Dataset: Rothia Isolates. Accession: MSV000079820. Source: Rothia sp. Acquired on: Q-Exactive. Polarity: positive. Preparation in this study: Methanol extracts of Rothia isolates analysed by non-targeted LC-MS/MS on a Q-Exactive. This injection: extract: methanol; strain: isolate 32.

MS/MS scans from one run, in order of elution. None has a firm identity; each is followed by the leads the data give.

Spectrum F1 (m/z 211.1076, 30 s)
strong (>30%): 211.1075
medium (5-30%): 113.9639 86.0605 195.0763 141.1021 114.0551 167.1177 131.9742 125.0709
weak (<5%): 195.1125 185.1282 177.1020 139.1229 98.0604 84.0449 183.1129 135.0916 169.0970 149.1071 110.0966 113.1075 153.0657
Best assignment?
Ion C10H15N2O3+, likely [M+H]+ of C10H14N2O3; structure open. Class: Carboxylic acids and derivatives. (p = 0.79).
Peak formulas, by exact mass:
- 84.0449 C4H6NO+ (C6H9NO2 lost)
- 86.0605 C4H8NO+ (C6H7NO2 lost)
- 98.0604 C5H8NO+ (C5H7NO2 lost)
- 110.0966 C7H12N+ (C3H3NO3 lost)
- 113.1075 C6H13N2+ (C4H2O3 lost)
- 114.0551 C5H8NO2+ (C5H7NO lost)
- 125.0709 C6H9N2O+ (C4H6O2 lost)
- 135.0916 C8H11N2+ (C2H4O3 lost)
- 139.1229 C8H15N2+ (C2O3 lost)
- 141.1021 C7H13N2O+ (C3H2O2 lost)
- 149.1071 C9H13N2+ (CH2O3 lost)
- 153.0657 C7H9N2O2+ (C3H6O lost)
- 167.1177 C9H15N2O+ (CO2 lost)
- 169.0970 C8H13N2O2+ (C2H2O lost)
- 183.1129 C9H15N2O2+ (CO lost)
- 195.0763 C9H11N2O3+ (CH4 lost)
- 211.1075 C10H15N2O3+ (precursor)
Possible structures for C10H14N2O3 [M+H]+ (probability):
- Cyclic-Pro-hyp, O=C1C2CC(O)CN2C(=O)C2CCCN12 (31%)
- other (69%)

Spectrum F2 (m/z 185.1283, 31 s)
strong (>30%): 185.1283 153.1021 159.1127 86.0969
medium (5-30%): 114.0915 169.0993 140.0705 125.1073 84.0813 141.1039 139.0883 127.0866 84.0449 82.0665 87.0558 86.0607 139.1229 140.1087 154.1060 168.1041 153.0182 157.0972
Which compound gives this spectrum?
Ion C9H17N2O2+, likely [M+H]+ of C9H16N2O2; structure open. (p = 0.84).
Peak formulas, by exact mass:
- 84.0449 C4H6NO+ (C5H11NO lost)
- 84.0813 C5H10N+ (C4H7NO2 lost)
- 86.0607 C4H8NO+ (C5H9NO lost)
- 86.0969 C5H12N+ (C4H5NO2 lost)
- 87.0558 C3H7N2O+ (C6H10O lost)
- 114.0915 C6H12NO+ (C3H5NO lost)
- 125.1073 C7H13N2+ (C2H4O2 lost)
- 127.0866 C6H11N2O+ (C3H6O lost)
- 139.1229 C8H15N2+ (CH2O2 lost)
- 140.0705 C7H10NO2+ (C2H7N lost)
- 153.1021 C8H13N2O+ (CH4O lost)
- 157.0972 C7H13N2O2+ (C2H4 lost)
- 159.1127 C7H15N2O2+ (C2H2 lost)
- 185.1283 C9H17N2O2+ (precursor)

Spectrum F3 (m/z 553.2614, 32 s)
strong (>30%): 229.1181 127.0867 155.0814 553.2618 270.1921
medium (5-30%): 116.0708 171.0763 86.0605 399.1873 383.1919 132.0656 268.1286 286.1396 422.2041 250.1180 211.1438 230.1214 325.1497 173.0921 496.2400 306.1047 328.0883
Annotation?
Tentatively NCC(=O)N1CCCC1C(=O)N1CC(O)CC1C(=O)NCC(=O)N1CCCC1C(=O)N1CC(O)CC1C(=O)O or a related isomer (C24H36N6O9, [M+H]+). (p = 0.52).
Peak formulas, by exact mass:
- 86.0605 C4H8NO+
- 116.0708 C5H10NO2+
- 127.0867 C6H11N2O+
- 132.0656 C5H10NO3+
- 155.0814 C7H11N2O2+
- 171.0763 C7H11N2O3+
- 173.0921 C7H13N2O3+
- 211.1438 C11H19N2O2+
- 229.1181 C10H17N2O4+
- 250.1180 C12H16N3O3+
- 268.1286 C12H18N3O4+
- 270.1921 C12H24N5O2+
- 286.1396 C12H20N3O5+
- 306.1047 C9H16N5O7+
- 328.0883 C11H14N5O7+
- 383.1919 C17H27N4O6+ (C7H10N2O3 lost)
- 399.1873 C17H27N4O7+ (C7H10N2O2 lost)
- 422.2041 C19H28N5O6+ (C5H9NO3 lost)
- 496.2400 C22H34N5O8+ (C2H3NO lost)
- 553.2618 C24H37N6O9+ (precursor)
Possible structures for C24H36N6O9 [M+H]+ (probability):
- NCC(=O)N1CCCC1C(=O)N1CC(O)CC1C(=O)NCC(=O)N1CCCC1C(=O)N1CC(O)CC1C(=O)O (52%)
- other (48%)

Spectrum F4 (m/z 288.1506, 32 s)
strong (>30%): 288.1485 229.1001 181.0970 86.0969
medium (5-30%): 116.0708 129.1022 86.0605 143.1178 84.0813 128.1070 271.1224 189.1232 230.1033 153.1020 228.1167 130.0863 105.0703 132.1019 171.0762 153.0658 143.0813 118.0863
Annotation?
Low-mass fragments fit 153.1020 C8H13N2O+, 153.0658 C7H9N2O2+, 143.1178 C7H15N2O+, 143.0813 C6H11N2O2+, 129.1022 C6H13N2O+, 105.0703 C8H9+, 86.0969 C5H12N+, 86.0605 C4H8NO+, 84.0813 C5H10N+. Commonly read as 86.0969 (leucine or isoleucine immonium), 84.0813 (lysine or pipecolate immonium), though other structures fit. No formula scored well. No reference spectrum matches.

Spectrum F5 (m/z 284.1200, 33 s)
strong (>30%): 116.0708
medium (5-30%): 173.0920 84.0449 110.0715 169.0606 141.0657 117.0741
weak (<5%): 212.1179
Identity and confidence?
Low-mass fragments fit 173.0920 C7H13N2O3+, 141.0657 C6H9N2O2+, 116.0708 C5H10NO2+, 110.0715 C5H8N3+, 84.0449 C4H6NO+. No formula scored well. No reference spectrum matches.

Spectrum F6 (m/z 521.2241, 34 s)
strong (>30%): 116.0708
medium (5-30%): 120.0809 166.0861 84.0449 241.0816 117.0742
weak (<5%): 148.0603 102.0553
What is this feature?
Ion C24H33N4O9+, likely [M+H]+ of C24H32N4O9; structure open. (p = 0.77).
Peak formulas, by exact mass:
- 84.0449 C4H6NO+
- 102.0553 C4H8NO2+
- 116.0708 C5H10NO2+
- 120.0809 C8H10N+
- 148.0603 C5H10NO4+
- 166.0861 C9H12NO2+
- 241.0816 C10H13N2O5+

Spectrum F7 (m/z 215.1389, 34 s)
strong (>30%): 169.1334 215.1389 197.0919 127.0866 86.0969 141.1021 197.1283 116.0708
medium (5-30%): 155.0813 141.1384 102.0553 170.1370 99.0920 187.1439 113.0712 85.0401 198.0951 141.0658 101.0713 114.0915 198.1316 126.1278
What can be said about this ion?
Ion C10H19N2O3+, likely [M+H]+ of C10H18N2O3; structure open. (p = 0.86).
Peak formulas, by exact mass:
- 85.0401 C3H5N2O+ (C7H14O2 lost)
- 86.0969 C5H12N+ (C5H7NO3 lost)
- 99.0920 C5H11N2+ (C5H8O3 lost)
- 101.0713 C4H9N2O+ (C6H10O2 lost)
- 102.0553 C4H8NO2+ (C6H11NO lost)
- 113.0712 C5H9N2O+ (C5H10O2 lost)
- 114.0915 C6H12NO+ (C4H7NO2 lost)
- 116.0708 C5H10NO2+ (C5H9NO lost)
- 126.1278 C8H16N+ (C2H3NO3 lost)
- 127.0866 C6H11N2O+ (C4H8O2 lost)
- 141.0658 C6H9N2O2+ (C4H10O lost)
- 141.1021 C7H13N2O+ (C3H6O2 lost)
- 141.1384 C8H17N2+ (C2H2O3 lost)
- 155.0813 C7H11N2O2+ (C3H8O lost)
- 169.1334 C9H17N2O+ (CH2O2 lost)
- 187.1439 C9H19N2O2+ (CO lost)
- 197.1283 C10H17N2O2+ (H2O lost)
- 215.1389 C10H19N2O3+ (precursor)
Possible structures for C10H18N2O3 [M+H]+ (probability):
- CC(C)CC1NC(=O)C(C(C)O)NC1=O (12%)
- 3-butan-2-yl-6-(1-hydroxyethyl)piperazine-2,5-dione, CCC(C)C1NC(=O)C(C(C)O)NC1=O (in silico) (6%)
- other (82%)

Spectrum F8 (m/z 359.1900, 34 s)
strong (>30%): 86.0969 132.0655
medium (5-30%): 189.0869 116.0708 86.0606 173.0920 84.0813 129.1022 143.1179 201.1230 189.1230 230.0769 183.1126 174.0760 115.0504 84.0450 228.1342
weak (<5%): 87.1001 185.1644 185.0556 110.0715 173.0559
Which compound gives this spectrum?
Low-mass fragments fit 174.0760 C7H12NO4+, 173.0920 C7H13N2O3+, 143.1179 C7H15N2O+, 132.0655 C5H10NO3+, 129.1022 C6H13N2O+, 116.0708 C5H10NO2+, 115.0504 C4H7N2O2+, 86.0969 C5H12N+, 86.0606 C4H8NO+, 84.0813 C5H10N+, 84.0450 C4H6NO+. Commonly read as 86.0969 (leucine or isoleucine immonium), though other structures fit. No formula scored well. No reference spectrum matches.
